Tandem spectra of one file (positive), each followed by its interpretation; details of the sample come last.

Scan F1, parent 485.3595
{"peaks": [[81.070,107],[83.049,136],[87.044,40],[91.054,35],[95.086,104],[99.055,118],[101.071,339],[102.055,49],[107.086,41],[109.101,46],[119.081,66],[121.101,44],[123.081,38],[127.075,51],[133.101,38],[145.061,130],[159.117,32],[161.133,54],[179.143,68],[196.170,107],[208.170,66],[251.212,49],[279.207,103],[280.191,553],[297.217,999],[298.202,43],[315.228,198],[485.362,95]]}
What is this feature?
C26H49N2O6+; most likely C26H48N2O6 as [M+H]+. No structure assigned. Confidence 0.84. tR 10.0 min.
Annotated peaks: 485.362: C26H49N2O6+ precursor | 315.228: C16H31N2O4+ | 298.202: C16H28NO4+ | 297.217: C16H29N2O3+ | 280.191: C16H26NO3+ | 279.207: C16H27N2O2+ | 251.212: C15H27N2O+ | 208.170: C13H22NO+ | 196.170: C12H22NO+ | 179.143: C12H19O+ | 161.133: C12H17+ | 145.061: C5H9N2O3+ | 127.075: C7H11O2+ | 121.101: C9H13+ | 119.081: C4H11N2O2+ | 109.101: C8H13+ | 107.086: C8H11+ | 102.055: C4H8NO2+ | 101.071: C4H9N2O+ | 99.055: C4H7N2O+ | 95.086: C7H11+ | 87.044: C4H7O2+ | 83.049: C5H7O+ | 81.070: C6H9+

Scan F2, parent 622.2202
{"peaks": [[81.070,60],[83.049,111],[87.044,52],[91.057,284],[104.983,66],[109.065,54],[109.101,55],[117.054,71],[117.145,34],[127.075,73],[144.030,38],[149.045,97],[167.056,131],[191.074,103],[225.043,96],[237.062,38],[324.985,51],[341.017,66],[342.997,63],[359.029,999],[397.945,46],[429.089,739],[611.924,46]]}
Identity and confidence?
Small ions: 149.045 C5H9O5+, 127.075 C7H11O2+, 117.054 C5H9O3+, 109.101 C8H13+, 109.065 C7H9O+, 87.044 C4H7O2+, 83.049 C5H7O+, 81.070 C6H9+. tR 12.0 min.

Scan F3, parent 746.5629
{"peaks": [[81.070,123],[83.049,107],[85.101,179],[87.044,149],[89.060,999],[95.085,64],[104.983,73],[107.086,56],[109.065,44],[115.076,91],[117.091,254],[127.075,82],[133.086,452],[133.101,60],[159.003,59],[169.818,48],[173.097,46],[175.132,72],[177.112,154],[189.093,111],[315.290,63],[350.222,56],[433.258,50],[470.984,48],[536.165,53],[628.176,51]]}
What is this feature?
Tentative composition C37H80NO13+. The call may need more than this one scan. Confidence 0.64. tR 11.1 min.
Annotated peaks: 315.290: C19H39O3+ | 177.112: C8H17O4+ | 175.132: C9H19O3+ | 133.101: C10H13+ | 133.086: C6H13O3+ | 127.075: C7H11O2+ | 117.091: C6H13O2+ | 115.076: C6H11O2+ | 109.065: C7H9O+ | 107.086: C8H11+ | 95.085: C7H11+ | 89.060: C4H9O2+ | 87.044: C4H7O2+ | 85.101: C6H13+ | 83.049: C5H7O+ | 81.070: C6H9+
Possible structures for C37H76O13 [M+NH4]+ (probability): 17% CCCCCCCCCCCCCOCCOCCOCCOCCOCCOCCOCCOCCOCCOCCOCCOCCO | 83% none of these

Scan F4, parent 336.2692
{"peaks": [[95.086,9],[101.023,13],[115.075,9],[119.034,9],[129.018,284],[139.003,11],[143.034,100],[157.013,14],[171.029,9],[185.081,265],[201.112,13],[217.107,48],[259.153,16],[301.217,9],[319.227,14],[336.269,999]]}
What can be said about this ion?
Small ions: 129.018 C5H5O4+. tR 9.8 min.

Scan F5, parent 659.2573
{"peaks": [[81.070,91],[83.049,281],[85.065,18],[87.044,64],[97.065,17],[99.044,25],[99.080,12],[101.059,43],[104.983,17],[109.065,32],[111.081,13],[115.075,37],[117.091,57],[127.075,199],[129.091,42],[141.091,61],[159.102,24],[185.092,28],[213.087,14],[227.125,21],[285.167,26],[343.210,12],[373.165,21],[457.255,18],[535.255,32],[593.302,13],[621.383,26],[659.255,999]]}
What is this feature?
Small ions: 159.102 C8H15O3+, 141.091 C8H13O2+, 129.091 C7H13O2+, 127.075 C7H11O2+, 117.091 C6H13O2+, 115.075 C6H11O2+, 109.065 C7H9O+, 101.059 C5H9O2+, 99.044 C5H7O2+, 97.065 C6H9O+, 87.044 C4H7O2+, 85.065 C5H9O+, 83.049 C5H7O+, 81.070 C6H9+. tR 8.0 min.

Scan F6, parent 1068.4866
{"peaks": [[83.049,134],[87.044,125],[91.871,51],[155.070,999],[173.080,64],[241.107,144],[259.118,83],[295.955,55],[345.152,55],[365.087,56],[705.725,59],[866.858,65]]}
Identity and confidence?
C48H78NO25+; most likely C48H74O25 as [M+NH4]+. No structure assigned. Class: Carboxylic acids and derivatives. Confidence 0.87. tR 10.1 min.
Annotated peaks: 365.087: C17H17O9+ | 259.118: C12H19O6+ | 241.107: C12H17O5+ | 173.080: C8H13O4+ | 155.070: C8H11O3+ | 87.044: C4H7O2+ | 83.049: C5H7O+
Possible structures for C48H74O25 [M+NH4]+ (probability): 21% CC(O)CC(=O)OC(C)CC(=O)OC(C)CC(=O)OC(C)CC(=O)OC(C)CC(=O)OC(C)CC(=O)OC(C)CC(=O)OC(C)CC(=O)OC(C)CC(=O)OC(C)CC(=O)OC(C)CC(=O)OC(C)CC(=O)O (in silico) | 79% none of these

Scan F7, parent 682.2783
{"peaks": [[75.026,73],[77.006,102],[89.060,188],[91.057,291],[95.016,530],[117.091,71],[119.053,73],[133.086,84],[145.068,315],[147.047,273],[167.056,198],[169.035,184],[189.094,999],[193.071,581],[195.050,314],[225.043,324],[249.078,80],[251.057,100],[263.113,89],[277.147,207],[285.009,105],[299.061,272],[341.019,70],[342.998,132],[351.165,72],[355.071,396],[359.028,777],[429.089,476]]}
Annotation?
Small ions: 133.086 C6H13O3+, 117.091 C6H13O2+, 89.060 C4H9O2+. Possible markers: 89.060 (polyethylene glycol unit). tR 11.8 min.

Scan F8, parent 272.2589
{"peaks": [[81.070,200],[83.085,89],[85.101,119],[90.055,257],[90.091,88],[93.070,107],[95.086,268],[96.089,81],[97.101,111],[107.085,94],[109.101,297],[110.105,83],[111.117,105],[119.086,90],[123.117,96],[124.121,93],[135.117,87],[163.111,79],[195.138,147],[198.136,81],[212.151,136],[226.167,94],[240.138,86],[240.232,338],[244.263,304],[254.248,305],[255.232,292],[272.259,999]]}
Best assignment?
A weak lead: NAE 14:0, C16H33NO2, [M+H]+. Confidence 0.54. tR 10.5 min.
Annotated peaks: 272.259: C16H34NO2+ precursor | 255.232: C16H31O2+ (NH3 lost) | 254.248: C16H32NO+ (H2O lost) | 244.263: C15H34NO+ (CO lost) | 240.232: C15H30NO+ (CH4O lost) | 135.117: C10H15+ | 123.117: C9H15+ | 119.086: C9H11+ | 111.117: C8H15+ | 109.101: C8H13+ | 107.085: C8H11+ | 97.101: C7H13+ | 95.086: C7H11+ | 93.070: C7H9+ | 90.091: C4H12NO+ | 90.055: C3H8NO2+ | 85.101: C6H13+ | 83.085: C6H11+ | 81.070: C6H9+

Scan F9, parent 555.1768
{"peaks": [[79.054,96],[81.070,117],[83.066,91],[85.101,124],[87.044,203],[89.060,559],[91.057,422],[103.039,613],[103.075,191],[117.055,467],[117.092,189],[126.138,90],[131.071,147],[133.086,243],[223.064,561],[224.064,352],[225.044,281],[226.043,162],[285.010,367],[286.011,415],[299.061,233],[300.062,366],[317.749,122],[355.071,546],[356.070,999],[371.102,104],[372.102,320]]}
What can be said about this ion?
Small ions: 133.086 C6H13O3+, 131.071 C6H11O3+, 117.092 C6H13O2+, 117.055 C5H9O3+, 103.075 C5H11O2+, 103.039 C4H7O3+, 89.060 C4H9O2+, 87.044 C4H7O2+, 85.101 C6H13+, 81.070 C6H9+, 79.054 C6H7+. Possible markers: 133.086 (polyethylene glycol unit), 89.060 (polyethylene glycol unit). tR 11.2 min.

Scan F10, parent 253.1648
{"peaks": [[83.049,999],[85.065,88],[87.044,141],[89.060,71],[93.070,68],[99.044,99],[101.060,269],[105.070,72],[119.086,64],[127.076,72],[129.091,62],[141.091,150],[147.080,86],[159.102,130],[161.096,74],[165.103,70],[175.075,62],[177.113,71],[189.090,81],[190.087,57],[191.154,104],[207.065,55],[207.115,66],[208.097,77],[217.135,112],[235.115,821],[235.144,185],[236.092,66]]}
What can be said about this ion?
Small ions: 165.103 C9H13N2O+, 89.060 C4H9O2+. tR 2.9 min.

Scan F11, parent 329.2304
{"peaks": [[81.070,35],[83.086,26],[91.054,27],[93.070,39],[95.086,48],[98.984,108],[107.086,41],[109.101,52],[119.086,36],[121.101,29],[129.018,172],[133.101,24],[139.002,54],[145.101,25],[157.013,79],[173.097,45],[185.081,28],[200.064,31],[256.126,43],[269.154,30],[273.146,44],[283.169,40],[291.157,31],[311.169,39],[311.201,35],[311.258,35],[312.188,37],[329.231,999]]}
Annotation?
Composition C16H34NaO5+; not identified further. Another ion of the same compound would help confirm this. tR 9.6 min.

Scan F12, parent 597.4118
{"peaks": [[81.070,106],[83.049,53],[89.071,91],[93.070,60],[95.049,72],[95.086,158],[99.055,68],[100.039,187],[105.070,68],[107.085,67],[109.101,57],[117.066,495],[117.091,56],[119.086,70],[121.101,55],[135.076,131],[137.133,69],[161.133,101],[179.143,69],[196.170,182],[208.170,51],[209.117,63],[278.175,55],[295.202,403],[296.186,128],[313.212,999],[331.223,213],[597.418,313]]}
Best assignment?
C32H57N2O8+; most likely C32H56N2O8 as [M+H]+. No structure assigned. Confidence 0.85. tR 10.2 min.
Annotated peaks: 597.418: C32H57N2O8+ precursor | 331.223: C16H31N2O5+ | 313.212: C16H29N2O4+ | 296.186: C16H26NO4+ | 295.202: C16H27N2O3+ | 278.175: C16H24NO3+ | 209.117: C12H17O3+ | 208.170: C13H22NO+ | 196.170: C12H22NO+ | 179.143: C12H19O+ | 161.133: C12H17+ | 137.133: C10H17+ | 135.076: C4H11N2O3+ | 121.101: C9H13+ | 119.086: C9H11+ | 117.091: C6H13O2+ | 117.066: C4H9N2O2+ | 109.101: C8H13+ | 107.085: C8H11+ | 105.070: C8H9+ | 100.039: C4H6NO2+ | 99.055: C4H7N2O+ | 95.086: C7H11+ | 95.049: C6H7O+ | 93.070: C7H9+ | 89.071: C3H9N2O+ | 83.049: C5H7O+ | 81.070: C6H9+

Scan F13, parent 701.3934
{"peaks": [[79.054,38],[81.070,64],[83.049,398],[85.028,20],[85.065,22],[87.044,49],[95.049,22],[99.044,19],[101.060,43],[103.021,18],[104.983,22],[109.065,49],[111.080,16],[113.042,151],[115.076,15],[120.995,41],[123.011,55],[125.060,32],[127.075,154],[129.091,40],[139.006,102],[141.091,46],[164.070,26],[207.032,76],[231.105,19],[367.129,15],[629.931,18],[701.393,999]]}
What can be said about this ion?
Likely HO-PEG15-OH, OCCOCCOCCOCCOCCOCCOCCOCCOCCOCCOCCOCCOCCOCCOCCO (C30H62O16, [M+Na]+). Class: Organooxygen compounds. Another ion of the same compound would help confirm this. Confidence 0.83. tR 4.9 min.
Annotated peaks: 701.393: C30H62NaO16+ precursor | 141.091: C8H13O2+ | 129.091: C7H13O2+ | 127.075: C7H11O2+ | 125.060: C7H9O2+ | 111.080: C7H11O+ | 109.065: C7H9O+ | 104.983: C2HO5+ | 101.060: C5H9O2+ | 99.044: C5H7O2+ | 95.049: C6H7O+ | 87.044: C4H7O2+ | 85.065: C5H9O+ | 85.028: C4H5O2+ | 83.049: C5H7O+ | 81.070: C6H9+ | 79.054: C6H7+

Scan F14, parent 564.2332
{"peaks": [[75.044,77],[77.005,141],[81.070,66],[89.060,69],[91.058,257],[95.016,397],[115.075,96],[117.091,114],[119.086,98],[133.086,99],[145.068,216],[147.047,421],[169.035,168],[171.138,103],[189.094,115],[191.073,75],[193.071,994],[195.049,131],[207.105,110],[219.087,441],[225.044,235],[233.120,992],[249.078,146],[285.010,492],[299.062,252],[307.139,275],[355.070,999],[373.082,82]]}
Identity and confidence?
Small ions: 171.138 C10H19O2+, 133.086 C6H13O3+, 119.086 C9H11+, 117.091 C6H13O2+, 115.075 C6H11O2+, 89.060 C4H9O2+, 81.070 C6H9+, 75.044 C3H7O2+. tR 11.3 min.

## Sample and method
Source given for the study: environmental samples
Acquired on: Q Exactive
Preparation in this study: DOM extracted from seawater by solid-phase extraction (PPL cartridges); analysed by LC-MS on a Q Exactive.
Extract: solid-phase extraction (PPL)
Method: Q Exactive LC-MS
Setting: coral reef
Material: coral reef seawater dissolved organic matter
Dataset: DOM - Curacao Coral Reef
